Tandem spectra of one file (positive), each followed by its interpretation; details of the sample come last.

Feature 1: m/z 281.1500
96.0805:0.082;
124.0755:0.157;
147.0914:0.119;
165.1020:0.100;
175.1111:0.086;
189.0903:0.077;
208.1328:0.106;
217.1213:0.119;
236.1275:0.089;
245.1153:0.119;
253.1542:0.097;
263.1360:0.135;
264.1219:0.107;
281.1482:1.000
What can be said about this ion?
Ion formula probably C14H21N2O4+. This scan alone may not settle the call. It comes off at 3.6 min.
Peak formulas, by exact mass: 281.1482 C14H21N2O4+ (precursor) | 264.1219 C14H18NO4+ (NH3 lost) | 253.1542 C13H21N2O3+ (CO lost) | 236.1275 C13H18NO3+ (CH3NO lost) | 208.1328 C12H18NO2+ (C2H3NO2 lost) | 189.0903 C12H13O2+ (C2H8N2O2 lost) | 175.1111 C12H15O+ | 165.1020 C9H13N2O+ | 147.0914 C9H11N2+ | 124.0755 C7H10NO+ | 96.0805 C6H10N+

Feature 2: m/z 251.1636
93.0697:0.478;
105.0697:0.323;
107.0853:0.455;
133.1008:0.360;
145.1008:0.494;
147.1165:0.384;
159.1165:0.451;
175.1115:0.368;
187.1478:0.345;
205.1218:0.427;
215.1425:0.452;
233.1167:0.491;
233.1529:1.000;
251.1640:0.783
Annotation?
Ion C15H23O3+, likely [M+H]+ of C15H22O3; structure open. It comes off at 6.3 min.
Peak formulas, by exact mass: 251.1640 C15H23O3+ (precursor) | 233.1529 C15H21O2+ (H2O lost) | 215.1425 C15H19O+ (2 H2O lost) | 205.1218 C13H17O2+ (C2H6O lost) | 187.1478 C14H19+ (CH2O2 + H2O lost) | 175.1115 C12H15O+ (C3H8O2 lost) | 159.1165 C12H15+ (C3H8O3 lost) | 147.1165 C11H15+ | 107.0853 C8H11+ | 105.0697 C8H9+ | 93.0697 C7H9+

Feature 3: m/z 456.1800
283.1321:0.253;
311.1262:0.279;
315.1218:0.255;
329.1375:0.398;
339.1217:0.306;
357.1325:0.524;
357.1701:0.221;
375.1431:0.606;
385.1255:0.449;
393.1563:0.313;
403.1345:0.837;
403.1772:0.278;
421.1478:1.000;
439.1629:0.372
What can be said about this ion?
Unknown. It comes off at 4.0 min.

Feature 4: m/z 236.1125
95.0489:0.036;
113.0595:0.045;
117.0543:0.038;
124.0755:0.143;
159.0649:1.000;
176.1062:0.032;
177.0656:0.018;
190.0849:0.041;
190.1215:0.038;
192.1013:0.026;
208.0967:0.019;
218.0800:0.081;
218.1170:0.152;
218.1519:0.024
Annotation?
Likely triacetin, CC(=O)OCC(COC(C)=O)OC(C)=O (C9H14O6, [M+NH4]+). It comes off at 1.4 min.
Chance of each structure for C9H14O6 [M+NH4]+: triacetin, CC(=O)OCC(COC(C)=O)OC(C)=O: 80% | 1,1-diacetyloxypropan-2-yl acetate, CC(=O)OC(C)C(OC(C)=O)OC(C)=O: 4% | not listed: 16%
Peak formulas, by exact mass: 159.0649 C7H11O4+ (C2H7NO2 lost) | 113.0595 C6H9O2+

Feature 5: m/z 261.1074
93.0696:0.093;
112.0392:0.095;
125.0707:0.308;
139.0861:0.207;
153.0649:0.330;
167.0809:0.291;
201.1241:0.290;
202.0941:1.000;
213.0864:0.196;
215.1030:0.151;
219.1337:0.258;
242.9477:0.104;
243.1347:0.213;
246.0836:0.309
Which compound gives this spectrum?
Neutral losses: CH2O2 to 215.1030. Small ions: 167.0809 C8H11N2O2+, 139.0861 C7H11N2O+, 125.0707 C6H9N2O+, 112.0392 C5H6NO2+. It comes off at 0.8 min.

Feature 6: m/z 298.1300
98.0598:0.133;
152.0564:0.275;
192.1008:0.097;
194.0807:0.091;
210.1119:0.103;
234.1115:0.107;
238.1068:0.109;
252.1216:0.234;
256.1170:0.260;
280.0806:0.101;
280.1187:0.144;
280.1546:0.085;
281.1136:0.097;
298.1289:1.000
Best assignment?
Neutral losses: H2O to 280.1187. Small ions: 98.0598 C5H8NO+. It comes off at 1.4 min.

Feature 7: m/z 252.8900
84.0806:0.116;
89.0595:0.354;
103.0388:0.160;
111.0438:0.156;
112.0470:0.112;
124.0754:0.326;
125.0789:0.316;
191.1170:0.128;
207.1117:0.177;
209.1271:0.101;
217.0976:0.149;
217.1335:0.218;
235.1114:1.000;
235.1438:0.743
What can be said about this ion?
No annotation. It comes off at 0.6 min.

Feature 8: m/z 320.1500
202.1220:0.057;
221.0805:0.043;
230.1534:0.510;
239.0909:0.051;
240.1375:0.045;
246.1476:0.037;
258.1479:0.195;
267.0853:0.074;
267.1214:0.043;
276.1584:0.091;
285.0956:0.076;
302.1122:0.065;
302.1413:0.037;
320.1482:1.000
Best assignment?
Ion C17H22NO5+, likely [M+H]+ of C17H21NO5; structure open. It comes off at 2.8 min.
Peak formulas, by exact mass: 320.1482 C17H22NO5+ (precursor) | 276.1584 C16H22NO3+ (CO2 lost) | 267.1214 C14H19O5+ (C3H3N lost) | 258.1479 C16H20NO2+ (CH2O3 lost) | 246.1476 C15H20NO2+ (C2H2O3 lost) | 240.1375 C16H18NO+ (CH4O4 lost) | 239.0909 C12H15O5+ (C5H7N lost) | 230.1534 C15H20NO+ (C2H2O4 lost) | 221.0805 C12H13O4+ (C5H9NO lost) | 202.1220 C13H16NO+

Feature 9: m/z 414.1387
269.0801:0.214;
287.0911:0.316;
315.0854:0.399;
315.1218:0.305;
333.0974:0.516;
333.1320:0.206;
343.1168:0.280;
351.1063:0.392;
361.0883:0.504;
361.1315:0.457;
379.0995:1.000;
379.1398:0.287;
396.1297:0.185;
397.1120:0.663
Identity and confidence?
Ion C18H24NO10+, likely [M+NH4]+ of C18H20O10; structure open. It comes off at 1.9 min.
Peak formulas, by exact mass: 397.1120 C18H21O10+ (NH3 lost) | 351.1063 C17H19O8+ (CH5NO2 lost) | 333.0974 C17H17O7+ (CH7NO3 lost) | 315.0854 C17H15O6+ (CH9NO4 lost) | 287.0911 C16H15O5+ | 269.0801 C16H13O4+

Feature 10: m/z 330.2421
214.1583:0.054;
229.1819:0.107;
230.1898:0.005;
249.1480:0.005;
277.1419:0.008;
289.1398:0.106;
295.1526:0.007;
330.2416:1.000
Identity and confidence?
Ion formula probably C21H32NO2+. It comes off at 5.9 min.
Peak formulas, by exact mass: 330.2416 C21H32NO2+ (precursor) | 230.1898 C16H24N+ | 229.1819 C16H23N+• | 214.1583 C15H20N+

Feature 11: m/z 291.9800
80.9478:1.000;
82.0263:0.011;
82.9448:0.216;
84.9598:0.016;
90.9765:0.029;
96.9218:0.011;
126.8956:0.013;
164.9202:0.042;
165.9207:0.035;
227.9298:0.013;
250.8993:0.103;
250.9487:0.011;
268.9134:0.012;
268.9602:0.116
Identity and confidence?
Likely inorganic or metal-containing ion. It comes off at 0.6 min.

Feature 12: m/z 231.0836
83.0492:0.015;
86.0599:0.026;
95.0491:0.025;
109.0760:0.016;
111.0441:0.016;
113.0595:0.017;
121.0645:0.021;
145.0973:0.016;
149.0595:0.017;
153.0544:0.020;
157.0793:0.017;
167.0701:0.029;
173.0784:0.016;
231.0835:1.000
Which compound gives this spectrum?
Small ions: 121.0645 C8H9O+, 109.0760 C6H9N2+, 95.0491 C6H7O+, 86.0599 C4H8NO+. It comes off at 1.6 min.

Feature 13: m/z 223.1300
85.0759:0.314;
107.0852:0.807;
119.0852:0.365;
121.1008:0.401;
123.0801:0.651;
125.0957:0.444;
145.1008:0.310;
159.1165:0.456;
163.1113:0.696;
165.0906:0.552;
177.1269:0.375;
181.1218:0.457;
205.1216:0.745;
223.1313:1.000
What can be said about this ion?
Small ions: 125.0957 C8H13O+, 85.0759 C4H9N2+. It comes off at 5.2 min.

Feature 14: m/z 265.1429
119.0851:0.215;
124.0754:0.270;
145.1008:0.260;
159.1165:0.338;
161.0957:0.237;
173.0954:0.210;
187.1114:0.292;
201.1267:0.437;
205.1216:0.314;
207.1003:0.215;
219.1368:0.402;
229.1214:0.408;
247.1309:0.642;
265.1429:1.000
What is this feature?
Ion formula C15H21O4+; adduct and structure open. It comes off at 5.1 min.
Chance of each structure for C15H22O5 [M+H-H2O]+: artemisinin, CC1CCC2C(C)C(=O)OC3OC4(C)CCC1C32OO4: 30% | not listed: 70%
Peak formulas, by exact mass: 265.1429 C15H21O4+ (precursor) | 229.1214 C15H17O2+ (2 H2O lost) | 219.1368 C14H19O2+ (CH2O2 lost) | 207.1003 C12H15O3+ (C3H6O lost) | 205.1216 C13H17O2+ (C2H4O2 lost) | 201.1267 C14H17O+ (CH2O2 + H2O lost) | 187.1114 C13H15O+ (C2H6O3 lost) | 173.0954 C12H13O+ (C3H8O3 lost) | 161.0957 C11H13O+ | 159.1165 C12H15+ | 119.0851 C9H11+

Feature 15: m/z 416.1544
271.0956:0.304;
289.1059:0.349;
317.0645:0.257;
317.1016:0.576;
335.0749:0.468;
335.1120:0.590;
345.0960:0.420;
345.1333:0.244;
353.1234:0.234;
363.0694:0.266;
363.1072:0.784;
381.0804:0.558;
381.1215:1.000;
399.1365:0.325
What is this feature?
Ion C18H26NO10+, likely [M+NH4]+ of C18H22O10; structure open. It comes off at 1.6 min.
Peak formulas, by exact mass: 363.1072 C18H19O8+ (2 H2O + NH3 lost) | 353.1234 C17H21O8+ (CH5NO2 lost) | 345.0960 C18H17O7+ (H9NO3 lost) | 335.1120 C17H19O7+ (CH7NO3 lost) | 335.0749 C16H15O8+ (C2H11NO2 lost) | 317.1016 C17H17O6+ (CH9NO4 lost) | 317.0645 C16H13O7+ (C2H13NO3 lost) | 289.1059 C16H17O5+ | 271.0956 C16H15O4+

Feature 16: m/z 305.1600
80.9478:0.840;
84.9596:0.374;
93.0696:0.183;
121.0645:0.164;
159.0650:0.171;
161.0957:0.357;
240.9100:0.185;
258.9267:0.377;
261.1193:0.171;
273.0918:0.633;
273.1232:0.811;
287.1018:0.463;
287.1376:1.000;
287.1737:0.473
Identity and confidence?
Small ions: 159.0650 C7H11O4+, 93.0696 C7H9+. It comes off at 0.7 min.

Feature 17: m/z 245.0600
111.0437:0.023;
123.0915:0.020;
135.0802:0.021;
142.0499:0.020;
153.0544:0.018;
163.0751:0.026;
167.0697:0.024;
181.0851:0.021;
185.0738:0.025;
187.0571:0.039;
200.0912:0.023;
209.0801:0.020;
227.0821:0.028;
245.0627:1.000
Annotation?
Small ions: 153.0544 C8H9O3+, 142.0499 C6H8NO3+, 123.0915 C7H11N2+, 111.0437 C6H7O2+. It comes off at 1.7 min.

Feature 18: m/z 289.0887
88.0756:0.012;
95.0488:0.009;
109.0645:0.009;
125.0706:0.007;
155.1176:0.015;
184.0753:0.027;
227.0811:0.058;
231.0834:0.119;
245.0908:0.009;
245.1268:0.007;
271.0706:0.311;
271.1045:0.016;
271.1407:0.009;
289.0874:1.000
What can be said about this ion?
Ion formula probably C10H18NaO8+. This ion alone may not settle the call. It comes off at 2.5 min.

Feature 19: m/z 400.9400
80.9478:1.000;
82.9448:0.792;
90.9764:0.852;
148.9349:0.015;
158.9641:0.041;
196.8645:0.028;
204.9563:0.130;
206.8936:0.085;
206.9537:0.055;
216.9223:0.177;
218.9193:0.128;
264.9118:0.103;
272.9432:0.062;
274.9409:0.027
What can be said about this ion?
Likely inorganic or metal-containing ion. It comes off at 0.6 min.

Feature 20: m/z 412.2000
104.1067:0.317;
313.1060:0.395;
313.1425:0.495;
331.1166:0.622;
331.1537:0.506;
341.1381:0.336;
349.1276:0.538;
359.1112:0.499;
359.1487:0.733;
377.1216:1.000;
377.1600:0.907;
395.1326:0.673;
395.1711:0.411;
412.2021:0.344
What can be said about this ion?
Small ions: 104.1067 C5H14NO+. It comes off at 4.1 min.

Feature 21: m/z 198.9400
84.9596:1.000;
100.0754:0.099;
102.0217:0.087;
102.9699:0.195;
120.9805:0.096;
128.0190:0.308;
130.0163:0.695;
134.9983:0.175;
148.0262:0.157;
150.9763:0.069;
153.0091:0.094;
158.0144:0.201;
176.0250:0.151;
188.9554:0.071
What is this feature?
Likely inorganic or metal-containing ion. This scan alone may not settle the call. It comes off at 0.6 min.

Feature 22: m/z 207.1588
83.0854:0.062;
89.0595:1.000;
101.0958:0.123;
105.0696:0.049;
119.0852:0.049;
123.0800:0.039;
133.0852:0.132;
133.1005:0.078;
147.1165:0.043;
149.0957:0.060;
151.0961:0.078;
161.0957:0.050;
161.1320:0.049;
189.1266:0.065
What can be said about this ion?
Likely Triethylene glycol monobutyl ether, CCCCOCCOCCOCCO or a close isomer (C10H22O4, [M+H]+). Likely class: Organooxygen compounds. It comes off at 5.2 min.
Chance of each structure for C10H22O4 [M+H]+: Triethylene glycol monobutyl ether, CCCCOCCOCCOCCO: 27% | not listed: 73%
Peak formulas, by exact mass: 151.0961 C6H15O4+ (C4H8 lost) | 119.0852 C9H11+ (CH12O4 lost) | 105.0696 C8H9+ | 101.0958 C6H13O+ | 89.0595 C4H9O2+ | 83.0854 C6H11+

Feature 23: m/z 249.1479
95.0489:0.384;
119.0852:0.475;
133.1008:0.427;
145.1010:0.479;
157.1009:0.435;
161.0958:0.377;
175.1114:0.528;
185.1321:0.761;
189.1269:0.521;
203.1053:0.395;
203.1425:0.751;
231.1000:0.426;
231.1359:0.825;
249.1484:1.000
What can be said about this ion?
Ion formula C15H21O3+; adduct and structure open. Likely class: Prenol lipids. It comes off at 5.8 min.
Peak formulas, by exact mass: 249.1484 C15H21O3+ (precursor) | 203.1425 C14H19O+ (CH2O2 lost) | 203.1053 C13H15O2+ (C2H6O lost) | 189.1269 C13H17O+ (C2H4O2 lost) | 185.1321 C14H17+ (CH2O2 + H2O lost) | 175.1114 C12H15O+ (C3H6O2 lost) | 161.0958 C11H13O+ (C4H8O2 lost) | 157.1009 C12H13+ (C3H8O3 lost) | 119.0852 C9H11+ | 95.0489 C6H7O+

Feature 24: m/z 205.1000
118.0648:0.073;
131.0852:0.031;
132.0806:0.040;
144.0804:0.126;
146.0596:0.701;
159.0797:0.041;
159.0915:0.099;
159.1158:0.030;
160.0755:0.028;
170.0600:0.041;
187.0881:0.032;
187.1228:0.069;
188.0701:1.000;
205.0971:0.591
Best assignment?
No annotation. It comes off at 2.6 min.

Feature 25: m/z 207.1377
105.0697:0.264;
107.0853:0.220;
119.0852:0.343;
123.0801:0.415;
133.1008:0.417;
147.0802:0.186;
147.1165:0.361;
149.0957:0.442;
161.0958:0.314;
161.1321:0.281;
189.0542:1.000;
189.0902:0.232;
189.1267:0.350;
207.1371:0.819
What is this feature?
Ion formula C13H19O2+; adduct and structure open. It comes off at 6.0 min.
Peak formulas, by exact mass: 207.1371 C13H19O2+ (precursor) | 189.1267 C13H17O+ (H2O lost) | 161.1321 C12H17+ (CH2O2 lost) | 161.0958 C11H13O+ (C2H6O lost) | 149.0957 C10H13O+ (C3H6O lost) | 147.1165 C11H15+ (C2H4O2 lost) | 147.0802 C10H11O+ (C3H8O lost) | 123.0801 C8H11O+ (C5H8O lost) | 119.0852 C9H11+ (C4H8O2 lost) | 107.0853 C8H11+ | 105.0697 C8H9+

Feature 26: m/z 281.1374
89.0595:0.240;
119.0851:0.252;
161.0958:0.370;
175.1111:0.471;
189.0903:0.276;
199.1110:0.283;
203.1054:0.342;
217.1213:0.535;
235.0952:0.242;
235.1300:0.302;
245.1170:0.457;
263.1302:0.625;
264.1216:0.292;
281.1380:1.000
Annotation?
Ion C15H21O5+, likely [M+H]+ of C15H20O5; structure open. It comes off at 4.2 min.
Peak formulas, by exact mass: 281.1380 C15H21O5+ (precursor) | 245.1170 C15H17O3+ (2 H2O lost) | 235.0952 C13H15O4+ (C2H6O lost) | 217.1213 C14H17O2+ (CH2O2 + H2O lost) | 203.1054 C13H15O2+ (C2H6O3 lost) | 199.1110 C14H15O+ (CH6O4 lost) | 189.0903 C12H13O2+ (C3H8O3 lost) | 175.1111 C12H15O+ | 161.0958 C11H13O+ | 119.0851 C9H11+ | 89.0595 C4H9O2+

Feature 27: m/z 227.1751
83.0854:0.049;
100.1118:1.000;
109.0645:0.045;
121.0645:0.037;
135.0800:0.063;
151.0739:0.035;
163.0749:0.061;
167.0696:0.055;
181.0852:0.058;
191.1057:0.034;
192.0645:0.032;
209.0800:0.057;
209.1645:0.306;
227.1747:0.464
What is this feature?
Ion C12H23N2O2+, likely [M+H]+ of C12H22N2O2; structure open. It comes off at 2.8 min.
Peak formulas, by exact mass: 227.1747 C12H23N2O2+ (precursor) | 209.1645 C12H21N2O+ (H2O lost) | 135.0800 C9H11O+ (C3H12N2O lost) | 109.0645 C7H9O+ | 100.1118 C6H14N+ | 83.0854 C6H11+

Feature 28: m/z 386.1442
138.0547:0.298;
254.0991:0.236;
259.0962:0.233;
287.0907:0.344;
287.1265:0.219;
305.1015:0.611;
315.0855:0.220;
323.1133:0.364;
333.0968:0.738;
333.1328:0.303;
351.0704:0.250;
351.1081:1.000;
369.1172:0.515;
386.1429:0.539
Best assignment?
Ion formula C17H24NO9+; adduct and structure open. It comes off at 2.1 min.
Peak formulas, by exact mass: 386.1429 C17H24NO9+ (precursor) | 369.1172 C17H21O9+ (NH3 lost) | 333.0968 C17H17O7+ (2 H2O + NH3 lost) | 315.0855 C17H15O6+ (H9NO3 lost) | 305.1015 C16H17O6+ (CH7NO3 lost) | 287.0907 C16H15O5+ (CH9NO4 lost) | 259.0962 C15H15O4+

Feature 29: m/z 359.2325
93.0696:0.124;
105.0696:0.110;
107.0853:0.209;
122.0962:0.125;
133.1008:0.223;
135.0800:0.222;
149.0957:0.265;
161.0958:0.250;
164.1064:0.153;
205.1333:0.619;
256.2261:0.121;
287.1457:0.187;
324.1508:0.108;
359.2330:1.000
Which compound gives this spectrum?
Ion C21H31N2O3+, likely [M+H]+ of C21H30N2O3; structure open. It comes off at 5.5 min.
Peak formulas, by exact mass: 359.2330 C21H31N2O3+ (precursor) | 205.1333 C12H17N2O+ | 164.1064 C10H14NO+ | 161.0958 C11H13O+ | 149.0957 C10H13O+ | 135.0800 C9H11O+ | 122.0962 C8H12N+ | 107.0853 C8H11+ | 105.0696 C8H9+ | 93.0696 C7H9+
